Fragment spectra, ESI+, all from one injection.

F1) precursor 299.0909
m/z:81.0701 height:3
m/z:84.0558 height:11
m/z:84.0808 height:8
m/z:93.0697 height:3
m/z:119.0490 height:8 ann:C8H7O+ (C9H8O4 lost)
m/z:123.0443 height:12 ann:C7H7O2+ (C10H8O3 lost)
m/z:137.0231 height:6 ann:C7H5O3+ (C10H10O2 lost)
m/z:156.1132 height:33
m/z:161.0598 height:7 ann:C10H9O2+ (C7H6O3 lost)
m/z:189.0543 height:7 ann:C11H9O3+ (C6H6O2 lost)
m/z:235.0761 height:3
m/z:239.0696 height:8 ann:C15H11O3+ (C2H4O2 lost)
m/z:253.0850 height:12 ann:C16H13O3+ (CH2O2 lost)
m/z:253.1956 height:3
m/z:266.0570 height:30 ann:C16H10O4+•
m/z:281.0806 height:84 ann:C17H13O4+ (H2O lost)
m/z:282.0827 height:9
m/z:299.0908 height:100 ann:precursor
Interpretation: Likely formula C17H14O5 ([M+H]+, ion C17H15O5+). Observed at 3.1 min.

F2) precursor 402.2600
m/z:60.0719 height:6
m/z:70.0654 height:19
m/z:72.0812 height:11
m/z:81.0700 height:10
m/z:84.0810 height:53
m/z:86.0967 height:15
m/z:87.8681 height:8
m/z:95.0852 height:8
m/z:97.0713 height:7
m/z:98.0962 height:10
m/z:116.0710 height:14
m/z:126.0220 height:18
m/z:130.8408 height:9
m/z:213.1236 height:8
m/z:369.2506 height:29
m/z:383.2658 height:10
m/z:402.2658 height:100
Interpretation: Fragments with one fitting formula: 116.0710 C5H10NO2+, 98.0962 C6H12N+, 95.0852 C7H11+, 86.0967 C5H12N+, 84.0810 C5H10N+, 81.0700 C6H9+, 72.0812 C4H10N+, 70.0654 C4H8N+. Formula: undetermined. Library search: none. Observed at 3.2 min.

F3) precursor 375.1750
m/z:69.0701 height:1 ann:C5H9+
m/z:70.0653 height:2 ann:C4H8N+
m/z:79.0543 height:1 ann:C6H7+
m/z:81.0700 height:1 ann:C6H9+
m/z:84.0808 height:5 ann:C5H10N+
m/z:86.0962 height:5 ann:C5H12N+
m/z:91.0545 height:1 ann:C7H7+
m/z:93.0695 height:1 ann:C7H9+
m/z:95.0849 height:1 ann:C7H11+
m/z:97.0641 height:1 ann:C6H9O+
m/z:107.0486 height:1 ann:C7H7O+
m/z:109.1012 height:2 ann:C8H13+
m/z:119.0850 height:1 ann:C9H11+
m/z:120.0810 height:2 ann:C8H10N+
m/z:130.0645 height:1 ann:C9H8N+
m/z:137.0596 height:1 ann:C8H9O2+
m/z:158.0596 height:6 ann:C10H8NO+
m/z:159.1173 height:1 ann:C12H15+
m/z:162.9219 height:1
m/z:170.0592 height:2 ann:C11H8NO+
m/z:191.7853 height:1
m/z:230.1385 height:1 ann:C11H20NO4+ (C5H7NO4 lost)
m/z:303.1759 height:4
m/z:311.1730 height:1
m/z:329.1855 height:10
m/z:343.1646 height:1
m/z:357.1689 height:8
m/z:375.1778 height:100 ann:precursor
Interpretation: Best ion formula, uncertain: C16H27N2O8+. The call may need more than this one scan. Observed at 3.3 min.

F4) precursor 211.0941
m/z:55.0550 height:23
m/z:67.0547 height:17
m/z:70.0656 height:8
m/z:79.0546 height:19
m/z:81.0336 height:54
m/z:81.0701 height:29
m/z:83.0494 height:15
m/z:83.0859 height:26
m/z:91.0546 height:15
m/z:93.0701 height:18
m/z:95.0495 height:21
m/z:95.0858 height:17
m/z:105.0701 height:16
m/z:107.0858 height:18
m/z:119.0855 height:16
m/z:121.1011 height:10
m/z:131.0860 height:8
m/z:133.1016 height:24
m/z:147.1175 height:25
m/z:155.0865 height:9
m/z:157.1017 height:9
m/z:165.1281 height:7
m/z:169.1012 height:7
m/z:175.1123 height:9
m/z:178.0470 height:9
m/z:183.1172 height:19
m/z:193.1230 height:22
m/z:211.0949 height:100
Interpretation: Fragments with one fitting formula: 95.0858 C7H11+, 83.0859 C6H11+, 83.0494 C5H7O+, 81.0701 C6H9+, 70.0656 C4H8N+, 67.0547 C5H7+. Formula: undetermined. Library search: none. Observed at 3.2 min.

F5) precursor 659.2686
m/z:162.0522 height:10 ann:C7H9NNaO2+
m/z:163.0604 height:79
m/z:164.0667 height:4
m/z:188.0680 height:9 ann:C9H11NNaO2+
m/z:291.1462 height:9
m/z:309.1205 height:12 ann:C16H18N2NaO3+
m/z:316.1183 height:3
m/z:329.1470 height:38 ann:C16H22N2NaO4+
m/z:333.1215 height:8 ann:C18H18N2NaO3+
m/z:334.1279 height:9 ann:C17H20NO6+
m/z:335.1363 height:100 ann:C18H20N2NaO3+
m/z:336.1422 height:13
m/z:474.2009 height:26
m/z:475.2043 height:4
m/z:615.1824 height:4
m/z:615.2781 height:73 ann:C32H40N4NaO7+ (CO2 lost)
m/z:616.2829 height:13
Interpretation: Best ion formula, uncertain: C33H40N4NaO9+. Observed at 3.1 min.

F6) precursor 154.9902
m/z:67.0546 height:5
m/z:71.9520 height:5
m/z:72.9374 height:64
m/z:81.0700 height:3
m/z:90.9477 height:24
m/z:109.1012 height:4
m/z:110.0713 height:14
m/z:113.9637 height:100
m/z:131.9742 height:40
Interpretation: Likely inorganic or metal-containing ion. Observed at 3.2 min.

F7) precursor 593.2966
m/z:86.0966 height:5 ann:C5H12N+
m/z:122.0600 height:7 ann:C7H8NO+
m/z:140.0707 height:30 ann:C7H10NO2+
m/z:148.0756 height:30 ann:C9H10NO+
m/z:164.0705 height:56 ann:C9H10NO2+
m/z:166.0863 height:51 ann:C9H12NO2+
m/z:192.1018 height:7 ann:C11H14NO2+
m/z:218.0821 height:5
m/z:261.1233 height:7 ann:C14H17N2O3+
m/z:287.1382 height:29 ann:C16H19N2O3+
m/z:307.1647 height:16 ann:C16H23N2O4+
m/z:311.1384 height:92 ann:C18H19N2O3+
m/z:312.1449 height:25 ann:C15H22NO6+
m/z:313.1530 height:20 ann:C15H23NO6+•
m/z:452.2174 height:100 ann:C25H30N3O5+ (C7H11NO2 lost)
m/z:453.2188 height:12
Interpretation: Likely formula C32H40N4O7 ([M+H]+, ion C32H41N4O7+). Observed at 3.1 min.

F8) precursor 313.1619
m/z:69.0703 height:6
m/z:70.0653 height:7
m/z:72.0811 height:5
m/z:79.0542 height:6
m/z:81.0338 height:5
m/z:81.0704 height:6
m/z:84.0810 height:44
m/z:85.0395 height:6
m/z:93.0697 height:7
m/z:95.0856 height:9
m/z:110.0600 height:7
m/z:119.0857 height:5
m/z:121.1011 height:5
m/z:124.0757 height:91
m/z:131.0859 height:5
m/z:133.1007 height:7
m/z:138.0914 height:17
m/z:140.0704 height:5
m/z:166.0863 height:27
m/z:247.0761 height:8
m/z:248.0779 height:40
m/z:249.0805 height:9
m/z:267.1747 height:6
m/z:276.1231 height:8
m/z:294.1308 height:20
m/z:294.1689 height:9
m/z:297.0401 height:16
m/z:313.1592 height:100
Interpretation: Fragments with one fitting formula: 140.0704 C7H10NO2+, 138.0914 C8H12NO+, 133.1007 C10H13+, 131.0859 C10H11+, 124.0757 C7H10NO+, 121.1011 C9H13+, 119.0857 C9H11+, 110.0600 C6H8NO+, 95.0856 C7H11+, 93.0697 C7H9+, 85.0395 C3H5N2O+, 84.0810 C5H10N+, 81.0704 C6H9+, 81.0338 C5H5O+, 79.0542 C6H7+, 72.0811 C4H10N+, 70.0653 C4H8N+, 69.0703 C5H9+. Formula: undetermined. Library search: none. Observed at 3.2 min.

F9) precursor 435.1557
m/z:70.0655 height:6 ann:C4H8N+
m/z:72.0809 height:4 ann:C4H10N+
m/z:79.8734 height:2
m/z:81.0699 height:3 ann:C6H9+
m/z:84.0808 height:32 ann:C5H10N+
m/z:86.0966 height:13 ann:C5H12N+
m/z:88.0394 height:4 ann:C3H6NO2+
m/z:98.0123 height:2
m/z:107.0852 height:3 ann:C8H11+
m/z:116.0709 height:4 ann:C5H10NO2+
m/z:130.0860 height:5 ann:C6H12NO2+
m/z:146.0809 height:11 ann:C6H12NO3+
m/z:180.0804 height:3 ann:C13H10N+
m/z:183.8049 height:3
m/z:288.1956 height:6 ann:C18H26NO2+ (CH2NNaO4S lost)
m/z:302.8725 height:3
m/z:305.0932 height:13 ann:C13H18N2NaO3S+ (C6H10O3 lost)
m/z:306.2054 height:17 ann:C18H28NO3+ (CNNaO3S lost)
m/z:390.8132 height:3
m/z:417.2298 height:3
m/z:418.1465 height:3
m/z:418.8953 height:3
m/z:435.1547 height:100 ann:precursor
Interpretation: Likely formula C19H28N2O6S ([M+Na]+, ion C19H28N2NaO6S+). A better scan would help confirm this. Observed at 3.3 min.
Chance of each structure for C19H28N2O6S [M+Na]+: 0.13 CC(C)(CO)C(O)C(=O)NCCC(=O)NCCSC(=O)C(O)c1ccccc1 (in silico); 0.04 CC(C)(CO)C(O)C(=O)NCCC(=O)NCCSC(=O)Cc1ccc(O)cc1 (in silico); 0.83 none of these

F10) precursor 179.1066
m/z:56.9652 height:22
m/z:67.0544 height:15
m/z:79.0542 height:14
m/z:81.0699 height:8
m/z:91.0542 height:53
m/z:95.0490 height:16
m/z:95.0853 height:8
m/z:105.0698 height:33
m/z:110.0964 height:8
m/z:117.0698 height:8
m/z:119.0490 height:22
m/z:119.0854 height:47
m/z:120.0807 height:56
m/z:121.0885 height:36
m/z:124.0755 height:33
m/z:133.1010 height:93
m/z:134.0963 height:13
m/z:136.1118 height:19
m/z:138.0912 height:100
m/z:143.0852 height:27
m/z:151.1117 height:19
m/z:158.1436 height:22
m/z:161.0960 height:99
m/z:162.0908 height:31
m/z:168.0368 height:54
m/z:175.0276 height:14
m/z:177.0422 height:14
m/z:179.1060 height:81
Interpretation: Neutral losses: H2O to 161.0960, 2 H2O to 143.0852, CH2O2 to 133.1010, C2H4O2 to 119.0854. Fragments with one fitting formula: 151.1117 C10H15O+, 138.0912 C8H12NO+, 134.0963 C9H12N+, 133.1010 C10H13+, 124.0755 C7H10NO+, 120.0807 C8H10N+, 119.0854 C9H11+, 117.0698 C9H9+, 110.0964 C7H12N+, 105.0698 C8H9+, 95.0853 C7H11+, 95.0490 C6H7O+, 91.0542 C7H7+, 81.0699 C6H9+, 79.0542 C6H7+, 67.0544 C5H7+. Formula: undetermined. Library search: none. Observed at 3.2 min.

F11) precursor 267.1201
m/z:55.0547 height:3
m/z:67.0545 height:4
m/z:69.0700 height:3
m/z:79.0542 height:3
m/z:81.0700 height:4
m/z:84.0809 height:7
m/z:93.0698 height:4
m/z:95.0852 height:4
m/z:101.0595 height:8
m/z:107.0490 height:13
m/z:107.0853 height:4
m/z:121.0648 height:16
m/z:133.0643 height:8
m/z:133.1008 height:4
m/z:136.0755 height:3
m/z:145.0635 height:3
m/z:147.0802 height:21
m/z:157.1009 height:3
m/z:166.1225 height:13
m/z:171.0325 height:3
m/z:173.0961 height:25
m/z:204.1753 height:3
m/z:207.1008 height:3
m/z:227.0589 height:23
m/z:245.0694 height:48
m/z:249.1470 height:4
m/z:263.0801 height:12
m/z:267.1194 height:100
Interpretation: Fragments with one fitting formula: 157.1009 C12H13+, 136.0755 C8H10NO+, 107.0853 C8H11+, 101.0595 C5H9O2+, 95.0852 C7H11+, 93.0698 C7H9+, 84.0809 C5H10N+, 81.0700 C6H9+, 79.0542 C6H7+, 69.0700 C5H9+, 67.0545 C5H7+, 55.0547 C4H7+. Formula: undetermined. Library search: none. Observed at 3.2 min.

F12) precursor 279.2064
m/z:55.0548 height:6 ann:C4H7+
m/z:67.0546 height:6 ann:C5H7+
m/z:69.0704 height:5 ann:C5H9+
m/z:70.0654 height:5 ann:C4H8N+
m/z:80.0496 height:13 ann:C5H6N+ (C11H21NO2 lost)
m/z:81.0699 height:7 ann:C6H9+ (C10H18N2O2 lost)
m/z:84.0809 height:100 ann:C5H10N+ (C11H17NO2 lost)
m/z:86.0965 height:33 ann:C5H12N+ (C11H15NO2 lost)
m/z:93.0697 height:6 ann:C7H9+ (C9H18N2O2 lost)
m/z:95.0857 height:5 ann:C7H11+ (C9H16N2O2 lost)
m/z:101.0596 height:7 ann:C5H9O2+ (C11H18N2 lost)
m/z:116.0706 height:6 ann:C5H10NO2+ (C11H17N lost)
m/z:120.0806 height:16 ann:C8H10N+ (C8H17NO2 lost)
m/z:121.1016 height:6 ann:C9H13+ (C7H14N2O2 lost)
m/z:123.0441 height:6 ann:C7H7O2+ (C9H20N2 lost)
m/z:130.0864 height:24 ann:C6H12NO2+ (C10H15N lost)
m/z:134.0966 height:18 ann:C9H12N+ (C7H15NO2 lost)
m/z:135.0804 height:5 ann:C9H11O+ (C7H16N2O lost)
m/z:148.1121 height:45 ann:C10H14N+ (C6H13NO2 lost)
m/z:150.1276 height:26 ann:C10H16N+ (C6H11NO2 lost)
m/z:152.1432 height:7 ann:C10H18N+ (C6H9NO2 lost)
m/z:164.1069 height:6 ann:C10H14NO+ (C6H13NO lost)
m/z:209.1286 height:25 ann:C11H17N2O2+ (C5H10 lost)
m/z:216.1746 height:31 ann:C15H22N+ (CH5NO2 lost)
m/z:218.1903 height:77 ann:C15H24N+ (CH3NO2 lost)
m/z:234.1854 height:25 ann:C15H24NO+ (CH3NO lost)
m/z:261.1478 height:7
m/z:279.2062 height:97 ann:precursor
Interpretation: Best ion formula, uncertain: C16H27N2O2+. A better scan would help confirm this. Observed at 3.2 min.

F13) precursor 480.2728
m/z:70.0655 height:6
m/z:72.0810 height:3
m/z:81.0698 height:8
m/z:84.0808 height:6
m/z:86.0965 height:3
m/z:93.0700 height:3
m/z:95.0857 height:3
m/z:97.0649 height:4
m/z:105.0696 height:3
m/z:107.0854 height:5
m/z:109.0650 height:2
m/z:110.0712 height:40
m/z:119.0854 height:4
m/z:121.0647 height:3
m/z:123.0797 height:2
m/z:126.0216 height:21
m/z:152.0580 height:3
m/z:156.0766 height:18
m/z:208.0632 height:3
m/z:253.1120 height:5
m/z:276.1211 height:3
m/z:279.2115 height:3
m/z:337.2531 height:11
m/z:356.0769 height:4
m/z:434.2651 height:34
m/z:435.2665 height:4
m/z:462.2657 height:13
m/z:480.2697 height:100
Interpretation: Fragments with one fitting formula: 156.0766 C6H10N3O2+, 121.0647 C8H9O+, 119.0854 C9H11+, 110.0712 C5H8N3+, 109.0650 C7H9O+, 107.0854 C8H11+, 105.0696 C8H9+, 97.0649 C6H9O+, 95.0857 C7H11+, 93.0700 C7H9+, 86.0965 C5H12N+, 84.0808 C5H10N+, 81.0698 C6H9+, 72.0810 C4H10N+, 70.0655 C4H8N+. Formula: undetermined. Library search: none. Observed at 3.3 min.

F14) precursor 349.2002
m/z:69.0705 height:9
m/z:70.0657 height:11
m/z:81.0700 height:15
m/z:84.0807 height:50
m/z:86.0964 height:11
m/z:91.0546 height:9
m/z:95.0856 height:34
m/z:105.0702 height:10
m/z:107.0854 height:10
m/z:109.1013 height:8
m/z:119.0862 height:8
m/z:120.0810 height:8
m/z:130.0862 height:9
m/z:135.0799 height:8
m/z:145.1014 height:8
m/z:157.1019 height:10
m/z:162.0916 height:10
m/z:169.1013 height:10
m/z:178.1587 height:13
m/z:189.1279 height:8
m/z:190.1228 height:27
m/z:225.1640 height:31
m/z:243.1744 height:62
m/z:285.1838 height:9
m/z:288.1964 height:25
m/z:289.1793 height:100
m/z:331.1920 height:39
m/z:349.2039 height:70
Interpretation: Neutral losses: C2H4O2 to 289.1793. Fragments with one fitting formula: 169.1013 C13H13+, 145.1014 C11H13+, 130.0862 C6H12NO2+, 120.0810 C8H10N+, 109.1013 C8H13+, 107.0854 C8H11+, 105.0702 C8H9+, 95.0856 C7H11+, 91.0546 C7H7+, 86.0964 C5H12N+, 84.0807 C5H10N+, 81.0700 C6H9+, 70.0657 C4H8N+, 69.0705 C5H9+. Formula: undetermined. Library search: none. Observed at 3.2 min.

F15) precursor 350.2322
m/z:67.0544 height:3 ann:C5H7+
m/z:70.0655 height:4 ann:C4H8N+
m/z:81.0700 height:3 ann:C6H9+
m/z:83.0490 height:2 ann:C5H7O+
m/z:84.0809 height:17 ann:C5H10N+
m/z:86.0966 height:4 ann:C5H12N+
m/z:95.0491 height:3 ann:C6H7O+
m/z:95.0857 height:3 ann:C7H11+
m/z:99.0438 height:3 ann:C5H7O2+
m/z:109.1015 height:3 ann:C8H13+
m/z:130.0650 height:2 ann:C9H8N+
m/z:130.0861 height:3 ann:C6H12NO2+
m/z:135.0800 height:2 ann:C9H11O+
m/z:137.0450 height:3
m/z:145.1007 height:2 ann:C11H13+
m/z:147.1169 height:2 ann:C11H15+
m/z:151.0751 height:2 ann:C9H11O2+ (C11H21NO2 lost)
m/z:159.1167 height:2 ann:C12H15+ (C8H17NO4 lost)
m/z:242.8783 height:2
m/z:285.1842 height:2 ann:C19H25O2+ (CH7NO2 lost)
m/z:288.1955 height:16 ann:C18H26NO2+ (C2H6O2 lost)
m/z:289.1772 height:3
m/z:290.2125 height:3 ann:C18H28NO2+ (C2H4O2 lost)
m/z:304.1998 height:4
m/z:306.2047 height:4
m/z:331.1900 height:2
m/z:332.1877 height:4
m/z:350.2335 height:100 ann:precursor
Interpretation: Best ion formula, uncertain: C20H32NO4+. Observed at 3.2 min.

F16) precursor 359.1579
m/z:84.0809 height:2 ann:C5H10N+
m/z:86.0964 height:2 ann:C5H12N+
m/z:146.0569 height:3 ann:C7H9NNaO+
m/z:203.0547 height:2
m/z:204.0630 height:45 ann:C9H11NNaO3+ (C8H13NO2 lost)
m/z:205.0665 height:2
m/z:206.0426 height:11 ann:C8H9NNaO4+ (C9H15NO lost)
m/z:220.0581 height:2
m/z:221.0653 height:4
m/z:327.1324 height:4 ann:C16H20N2NaO4+ (CH4O lost)
m/z:359.1576 height:100 ann:precursor
Interpretation: Best ion formula, uncertain: C17H24N2NaO5+. Observed at 3.2 min.

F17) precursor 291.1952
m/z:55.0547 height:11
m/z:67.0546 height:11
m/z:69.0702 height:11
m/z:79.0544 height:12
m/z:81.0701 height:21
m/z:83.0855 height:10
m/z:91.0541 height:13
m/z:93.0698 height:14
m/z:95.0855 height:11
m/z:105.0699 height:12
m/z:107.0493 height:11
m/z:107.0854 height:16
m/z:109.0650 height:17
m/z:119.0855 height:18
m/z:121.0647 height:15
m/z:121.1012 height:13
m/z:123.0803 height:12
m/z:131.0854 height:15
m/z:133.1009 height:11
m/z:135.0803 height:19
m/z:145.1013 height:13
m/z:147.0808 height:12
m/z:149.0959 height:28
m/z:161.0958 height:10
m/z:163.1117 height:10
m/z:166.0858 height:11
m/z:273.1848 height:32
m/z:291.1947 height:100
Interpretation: Neutral losses: H2O to 273.1848. Fragments with one fitting formula: 163.1117 C11H15O+, 149.0959 C10H13O+, 145.1013 C11H13+, 135.0803 C9H11O+, 133.1009 C10H13+, 131.0854 C10H11+, 123.0803 C8H11O+, 121.1012 C9H13+, 121.0647 C8H9O+, 119.0855 C9H11+, 109.0650 C7H9O+, 107.0854 C8H11+, 107.0493 C7H7O+, 105.0699 C8H9+, 95.0855 C7H11+, 93.0698 C7H9+, 91.0541 C7H7+, 83.0855 C6H11+, 81.0701 C6H9+, 79.0544 C6H7+, 69.0702 C5H9+, 67.0546 C5H7+, 55.0547 C4H7+. Formula: undetermined. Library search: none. Observed at 3.1 min.

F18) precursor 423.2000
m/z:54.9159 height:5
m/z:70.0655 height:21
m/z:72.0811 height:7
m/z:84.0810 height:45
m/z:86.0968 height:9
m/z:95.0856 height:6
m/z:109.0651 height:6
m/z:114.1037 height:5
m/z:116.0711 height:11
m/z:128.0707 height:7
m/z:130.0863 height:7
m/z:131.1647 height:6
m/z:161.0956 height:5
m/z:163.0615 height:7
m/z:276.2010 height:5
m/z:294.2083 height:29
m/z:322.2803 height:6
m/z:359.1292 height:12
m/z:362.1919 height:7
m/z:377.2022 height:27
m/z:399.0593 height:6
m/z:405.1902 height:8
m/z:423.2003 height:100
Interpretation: Neutral losses: H2O to 405.1902. Fragments with one fitting formula: 130.0863 C6H12NO2+, 128.0707 C6H10NO2+, 116.0711 C5H10NO2+, 109.0651 C7H9O+, 95.0856 C7H11+, 86.0968 C5H12N+, 84.0810 C5H10N+, 72.0811 C4H10N+, 70.0655 C4H8N+. Formula: undetermined. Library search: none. Observed at 3.2 min.

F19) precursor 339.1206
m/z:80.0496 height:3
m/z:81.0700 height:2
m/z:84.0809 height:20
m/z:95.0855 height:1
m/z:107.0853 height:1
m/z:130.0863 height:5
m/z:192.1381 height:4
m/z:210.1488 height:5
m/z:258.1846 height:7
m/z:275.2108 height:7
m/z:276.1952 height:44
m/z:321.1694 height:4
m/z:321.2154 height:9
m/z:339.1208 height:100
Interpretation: Fragments with one fitting formula: 130.0863 C6H12NO2+, 84.0809 C5H10N+, 80.0496 C5H6N+. Formula: undetermined. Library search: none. Observed at 3.3 min.

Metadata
Species: Mus musculus
Instrument: Q Exactive
Time: pre sleep deprivation
Method: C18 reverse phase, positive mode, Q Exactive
Strain: C57BL/6N
Sleep: sleep deprivation
Extract: methanol-water (1:1)
Latitude and longitude as deposited: 42.06 N, 87.67 W
Treatment: MV
Material: stool
Data set: ONR Primary - Stool
